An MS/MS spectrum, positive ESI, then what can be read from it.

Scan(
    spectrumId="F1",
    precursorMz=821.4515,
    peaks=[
    (100.1127,8,"C6H14N+"),
    (265.1289,9),
    (274.1166,10),
    (333.1168,9),
    (333.1907,29),
    (368.0226,7),
    (390.2119,7),
    (392.2243,10),
    (460.2889,14),
    (478.1680,8),
    (501.2431,12),
    (549.2755,13,"C22H38N8NaO7+"),
    (662.3643,96,"C33H49N7NaO6+"),
    (663.3625,37),
    (690.3566,100),
    (691.3585,42),
    (694.0264,8),
    (774.2709,7)
]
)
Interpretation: Best ion formula, uncertain: C40H62N8NaO9+. This ion alone may not settle the call. Confidence 0.77. Observed at 13.2 min.

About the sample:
Source: Theonella swinhoei
Mass spectrometer: Q Exactive
Preparation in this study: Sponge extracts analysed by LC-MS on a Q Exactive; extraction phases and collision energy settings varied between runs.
Study: Theonella swinhoei (white chemotype)
